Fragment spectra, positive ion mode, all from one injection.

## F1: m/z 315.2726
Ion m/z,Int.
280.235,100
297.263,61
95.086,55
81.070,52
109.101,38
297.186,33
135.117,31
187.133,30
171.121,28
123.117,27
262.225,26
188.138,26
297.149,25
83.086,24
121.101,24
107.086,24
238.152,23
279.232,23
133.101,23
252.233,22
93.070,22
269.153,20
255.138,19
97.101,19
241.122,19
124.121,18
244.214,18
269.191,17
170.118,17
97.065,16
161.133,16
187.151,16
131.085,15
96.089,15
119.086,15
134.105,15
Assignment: Best ion formula, uncertain: C18H36NO3+. The selected precursor is its M+1 isotope peak. Retention 563 s.

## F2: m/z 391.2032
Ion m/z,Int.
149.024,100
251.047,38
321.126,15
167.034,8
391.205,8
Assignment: Ion formula C22H32O4P+; adduct and structure open. Retention 563 s.

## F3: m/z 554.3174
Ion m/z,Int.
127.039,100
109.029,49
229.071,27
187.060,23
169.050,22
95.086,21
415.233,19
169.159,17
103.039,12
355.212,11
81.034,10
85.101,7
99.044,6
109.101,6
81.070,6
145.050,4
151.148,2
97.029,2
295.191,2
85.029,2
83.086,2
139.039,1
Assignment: Likely formula C25H44O12 ([M+NH4]+, ion C25H48NO12+). This scan alone may not settle the call. Confidence 0.92. Retention 570 s.
Fragment ions: m/z 229.071 C10H13O6+ | m/z 187.060 C8H11O5+ | m/z 169.159 C11H21O+ | m/z 169.050 C8H9O4+ | m/z 127.039 C6H7O3+ | m/z 109.101 C8H13+ | m/z 109.029 C6H5O2+ | m/z 103.039 C4H7O3+ | m/z 99.044 C5H7O2+ | m/z 95.086 C7H11+ | m/z 85.101 C6H13+ | m/z 81.070 C6H9+ | m/z 81.034 C5H5O+

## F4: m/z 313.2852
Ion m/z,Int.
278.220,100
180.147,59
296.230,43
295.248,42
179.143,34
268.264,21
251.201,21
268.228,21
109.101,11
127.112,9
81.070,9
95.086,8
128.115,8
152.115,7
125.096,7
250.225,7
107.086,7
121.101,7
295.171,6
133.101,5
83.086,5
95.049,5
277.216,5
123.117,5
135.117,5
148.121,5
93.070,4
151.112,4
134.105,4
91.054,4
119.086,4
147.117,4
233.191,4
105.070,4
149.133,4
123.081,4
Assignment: Ion formula C18H37N2O2+; adduct and structure open. Another ion of the same compound would help confirm this. Much of the strong signal is not assigned to this ion. Retention 573 s.

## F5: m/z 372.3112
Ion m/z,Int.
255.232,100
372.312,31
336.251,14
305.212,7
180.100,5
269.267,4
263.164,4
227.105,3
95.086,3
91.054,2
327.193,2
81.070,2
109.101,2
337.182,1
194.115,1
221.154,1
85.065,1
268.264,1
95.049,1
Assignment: Best ion formula, uncertain: C21H42NO4+. Confidence 0.68. Retention 581 s.
Fragment ions: m/z 372.312 C21H42NO4+ precursor | m/z 255.232 C16H31O2+

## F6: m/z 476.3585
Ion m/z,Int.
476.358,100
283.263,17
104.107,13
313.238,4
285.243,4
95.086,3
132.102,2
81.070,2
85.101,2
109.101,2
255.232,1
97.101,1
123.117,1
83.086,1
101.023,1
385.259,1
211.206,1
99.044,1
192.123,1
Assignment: Best ion formula, uncertain: C25H50NO7+. This scan alone may not settle the call. Confidence 0.69. Retention 587 s.
Fragment ions: m/z 476.358 C25H50NO7+ precursor | m/z 313.238 C18H33O4+ | m/z 285.243 C17H33O3+ | m/z 283.263 C18H35O2+ | m/z 255.232 C16H31O2+ | m/z 132.102 C6H14NO2+ | m/z 123.117 C9H15+ | m/z 109.101 C8H13+ | m/z 104.107 C5H14NO+ | m/z 101.023 C4H5O3+ | m/z 97.101 C7H13+ | m/z 95.086 C7H11+ | m/z 85.101 C6H13+ | m/z 83.086 C6H11+ | m/z 81.070 C6H9+

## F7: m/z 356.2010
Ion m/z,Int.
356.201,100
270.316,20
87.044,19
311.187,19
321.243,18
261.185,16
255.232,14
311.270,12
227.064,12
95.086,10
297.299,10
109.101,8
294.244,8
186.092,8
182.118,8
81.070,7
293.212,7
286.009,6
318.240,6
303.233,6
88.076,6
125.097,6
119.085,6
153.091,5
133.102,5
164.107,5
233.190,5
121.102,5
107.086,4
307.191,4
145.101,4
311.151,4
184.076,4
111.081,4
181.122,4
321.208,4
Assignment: By mass alone: 164.107 C10H14NO+, 153.091 C9H13O2+, 145.101 C11H13+, 133.102 C10H13+, 125.097 C8H13O+, 121.102 C9H13+, 119.085 C9H11+, 111.081 C7H11O+, 109.101 C8H13+, 107.086 C8H11+, 95.086 C7H11+, 88.076 C4H10NO+, 87.044 C4H7O2+, 81.070 C6H9+. Retention 597 s.

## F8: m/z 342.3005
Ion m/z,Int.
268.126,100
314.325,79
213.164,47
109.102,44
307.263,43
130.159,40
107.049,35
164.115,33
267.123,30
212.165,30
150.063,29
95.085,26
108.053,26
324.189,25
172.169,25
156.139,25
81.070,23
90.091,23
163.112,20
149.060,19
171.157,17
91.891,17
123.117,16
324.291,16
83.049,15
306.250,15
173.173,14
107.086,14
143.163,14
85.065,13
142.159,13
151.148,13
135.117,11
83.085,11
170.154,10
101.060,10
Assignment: Best ion formula, uncertain: C20H40NO3+. Retention 625 s.

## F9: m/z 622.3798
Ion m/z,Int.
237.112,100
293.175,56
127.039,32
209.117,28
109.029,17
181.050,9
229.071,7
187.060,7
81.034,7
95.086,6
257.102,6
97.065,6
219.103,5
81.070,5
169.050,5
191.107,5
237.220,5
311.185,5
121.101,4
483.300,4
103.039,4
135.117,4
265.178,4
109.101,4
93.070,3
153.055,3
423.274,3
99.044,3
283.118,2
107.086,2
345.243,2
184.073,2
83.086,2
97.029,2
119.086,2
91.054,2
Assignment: Likely formula C30H52O12 ([M+NH4]+, ion C30H56NO12+). This scan alone may not settle the call. Confidence 0.91. Retention 626 s.
Fragment ions: m/z 311.185 C17H27O5+ | m/z 293.175 C17H25O4+ | m/z 257.102 C12H17O6+ | m/z 237.112 C13H17O4+ | m/z 229.071 C10H13O6+ | m/z 219.103 C13H15O3+ | m/z 209.117 C12H17O3+ | m/z 191.107 C12H15O2+ | m/z 187.060 C8H11O5+ | m/z 181.050 C9H9O4+ | m/z 169.050 C8H9O4+ | m/z 127.039 C6H7O3+ | m/z 121.101 C9H13+ | m/z 109.029 C6H5O2+ | m/z 103.039 C4H7O3+ | m/z 97.065 C6H9O+ | m/z 95.086 C7H11+ | m/z 81.070 C6H9+ | m/z 81.034 C5H5O+

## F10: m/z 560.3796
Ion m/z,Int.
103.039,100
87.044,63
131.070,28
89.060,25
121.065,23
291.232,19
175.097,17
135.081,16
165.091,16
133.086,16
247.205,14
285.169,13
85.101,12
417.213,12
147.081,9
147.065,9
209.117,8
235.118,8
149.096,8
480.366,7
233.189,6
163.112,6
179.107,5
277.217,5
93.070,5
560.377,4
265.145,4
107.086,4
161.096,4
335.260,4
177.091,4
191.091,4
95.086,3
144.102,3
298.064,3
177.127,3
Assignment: Tentatively CCCCCCCCCc1ccc(OCCOCCOCCOCCOCCOCCOCC(=O)O)cc1 or a related isomer (C29H50O9, [M+NH4]+). Confidence 0.52. Retention 632 s.
Possible structures for C29H50O9 [M+NH4]+ (probability): CCCCCCCCCc1ccc(OCCOCCOCCOCCOCCOCCOCC(=O)O)cc1: 36% | CCC(C)CCC(CC)c1ccc(OCCOCCOCCOCCOCCOCCOCC(=O)O)cc1: 8% | something else: 56%
Fragment ions: m/z 560.377 C29H54NO9+ precursor | m/z 417.213 C20H33O9+ | m/z 291.232 C19H31O2+ | m/z 277.217 C18H29O2+ | m/z 247.205 C17H27O+ | m/z 235.118 C10H19O6+ | m/z 233.189 C16H25O+ | m/z 209.117 C12H17O3+ | m/z 179.107 C11H15O2+ | m/z 175.097 C8H15O4+ | m/z 165.091 C10H13O2+ | m/z 163.112 C11H15O+ | m/z 149.096 C10H13O+ | m/z 147.081 C10H11O+ | m/z 147.065 C6H11O4+ | m/z 135.081 C9H11O+ | m/z 133.086 C6H13O3+ | m/z 131.070 C6H11O3+ | m/z 121.065 C8H9O+ | m/z 107.086 C8H11+ | m/z 103.039 C4H7O3+ | m/z 93.070 C7H9+ | m/z 89.060 C4H9O2+ | m/z 87.044 C4H7O2+ | m/z 85.101 C6H13+

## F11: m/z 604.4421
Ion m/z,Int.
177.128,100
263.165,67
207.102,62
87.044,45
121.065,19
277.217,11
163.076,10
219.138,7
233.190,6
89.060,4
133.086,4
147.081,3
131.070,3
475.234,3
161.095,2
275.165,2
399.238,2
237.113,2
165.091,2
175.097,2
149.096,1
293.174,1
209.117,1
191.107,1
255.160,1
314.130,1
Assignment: Likely formula C32H58O9 ([M+NH4]+, ion C32H62NO9+). Confidence 0.71. Retention 635 s.
Fragment ions: m/z 277.217 C18H29O2+ | m/z 263.165 C16H23O3+ | m/z 233.190 C16H25O+ | m/z 219.138 C14H19O2+ | m/z 207.102 C12H15O3+ | m/z 177.128 C12H17O+ | m/z 163.076 C10H11O2+ | m/z 121.065 C8H9O+ | m/z 87.044 C4H7O2+

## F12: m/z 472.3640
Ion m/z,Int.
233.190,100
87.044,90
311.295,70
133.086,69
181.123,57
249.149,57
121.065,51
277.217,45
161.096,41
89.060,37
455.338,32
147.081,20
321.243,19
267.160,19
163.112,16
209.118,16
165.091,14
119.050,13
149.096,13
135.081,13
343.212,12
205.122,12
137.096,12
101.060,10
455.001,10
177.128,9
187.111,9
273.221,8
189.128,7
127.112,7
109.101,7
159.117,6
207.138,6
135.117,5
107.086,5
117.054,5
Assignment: Tentatively CCOCCOCCOCCOCCOCCOc1ccc(C(C)(C)CC(C)(C)C)cc1 or a related isomer (C26H46O6, [M+NH4]+). Confidence 0.51. Retention 640 s.
Possible structures for C26H46O6 [M+NH4]+ (probability): CCOCCOCCOCCOCCOCCOc1ccc(C(C)(C)CC(C)(C)C)cc1: 18% | CCC(C)(C)c1ccc(OCCOCCOCCOCCOCCO)c(C(C)(C)CC)c1: 11% | something else: 71%
Fragment ions: m/z 455.338 C26H47O6+ (NH3 lost) | m/z 343.212 C18H31O6+ | m/z 311.295 C20H39O2+ | m/z 249.149 C15H21O3+ | m/z 233.190 C16H25O+ | m/z 209.118 C12H17O3+ | m/z 207.138 C13H19O2+ | m/z 205.122 C13H17O2+ | m/z 189.128 C13H17O+ | m/z 181.123 C11H17O2+ | m/z 177.128 C12H17O+ | m/z 165.091 C10H13O2+ | m/z 163.112 C11H15O+ | m/z 161.096 C11H13O+ | m/z 159.117 C12H15+ | m/z 149.096 C10H13O+ | m/z 147.081 C10H11O+ | m/z 137.096 C9H13O+ | m/z 135.117 C10H15+ | m/z 135.081 C9H11O+ | m/z 127.112 C8H15O+ | m/z 121.065 C8H9O+ | m/z 119.050 C8H7O+ | m/z 117.054 C5H9O3+ | m/z 109.101 C8H13+ | m/z 107.086 C8H11+ | m/z 101.060 C5H9O2+ | m/z 87.044 C4H7O2+

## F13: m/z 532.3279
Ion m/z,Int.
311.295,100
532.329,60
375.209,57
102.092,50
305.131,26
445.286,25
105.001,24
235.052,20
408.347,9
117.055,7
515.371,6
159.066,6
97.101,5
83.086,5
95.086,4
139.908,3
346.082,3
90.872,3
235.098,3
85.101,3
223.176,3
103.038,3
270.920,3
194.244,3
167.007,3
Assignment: Best ion formula, uncertain: C30H46NO7+. Another ion of the same compound would help confirm this. Retention 649 s.

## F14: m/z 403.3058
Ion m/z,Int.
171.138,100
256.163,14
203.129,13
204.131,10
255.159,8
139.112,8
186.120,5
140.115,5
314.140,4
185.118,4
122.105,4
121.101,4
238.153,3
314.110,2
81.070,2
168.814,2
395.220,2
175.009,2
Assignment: Tentative formulas, best first: C22H43O6+ (score 0.68, explains 46%). The first would be C22H42O6 as [M+H]+. Under C22H43O6+: peaks explained: 203.129 C10H19O4+, 171.138 C10H19O2+, 139.112 C9H15O+. Retention 663 s.

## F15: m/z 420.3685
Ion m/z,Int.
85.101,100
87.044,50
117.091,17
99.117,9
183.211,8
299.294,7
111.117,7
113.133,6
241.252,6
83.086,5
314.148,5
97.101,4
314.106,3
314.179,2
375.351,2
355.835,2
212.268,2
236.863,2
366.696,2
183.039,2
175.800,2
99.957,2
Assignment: Likely formula C23H46O5 ([M+NH4]+, ion C23H50NO5+). Confidence 0.82. Retention 714 s.
Fragment ions: m/z 299.294 C19H39O2+ | m/z 241.252 C16H33O+ | m/z 183.211 C13H27+ | m/z 117.091 C6H13O2+ | m/z 113.133 C8H17+ | m/z 111.117 C8H15+ | m/z 99.117 C7H15+ | m/z 97.101 C7H13+ | m/z 87.044 C4H7O2+ | m/z 85.101 C6H13+ | m/z 83.086 C6H11+

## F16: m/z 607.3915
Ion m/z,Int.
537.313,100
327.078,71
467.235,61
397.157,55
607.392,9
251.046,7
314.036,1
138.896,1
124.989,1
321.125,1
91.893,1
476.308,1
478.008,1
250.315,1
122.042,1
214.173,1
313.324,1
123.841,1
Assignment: Likely formula C38H55O4P ([M+H]+, ion C38H56O4P+). Confidence 0.87. Retention 745 s.
Possible structures for C38H55O4P [M+H]+ (probability): CCC(C)(C)c1ccc(OP(=O)(Oc2ccccc2)Oc2ccc(C(C)(C)CC)cc2C(C)(C)CC)c(C(C)(C)CC)c1 (in silico): 10% | CCC(C)(C)c1ccc(OP(=O)(Oc2ccc(C(C)(C)CC)cc2)Oc2ccc(C(C)(C)CC)cc2C(C)(C)CC)cc1 (in silico): 6% | something else: 84%
Fragment ions: m/z 607.392 C38H56O4P+ precursor | m/z 537.313 C33H46O4P+ (C5H10 lost) | m/z 467.235 C28H36O4P+ | m/z 397.157 C23H26O4P+ | m/z 327.078 C18H16O4P+ | m/z 251.046 C12H12O4P+

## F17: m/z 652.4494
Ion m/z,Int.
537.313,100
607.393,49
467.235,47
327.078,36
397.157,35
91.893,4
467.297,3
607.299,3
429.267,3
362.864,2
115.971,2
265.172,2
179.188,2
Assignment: Mass differences fit C2H7N to 607.393. Tentative formulas, best first: C40H63NO4P+ (score 0.24, explains 83%). Retention 747 s.

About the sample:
Source given for the study: Ocean Environmental Samples
Acquired on: Q Exactive
Study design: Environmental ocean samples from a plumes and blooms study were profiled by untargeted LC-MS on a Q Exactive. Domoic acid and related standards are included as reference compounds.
This injection: method: Q Exactive LC-MS
Data set: 220420 PlumesBlooms EnvMetabOrbi
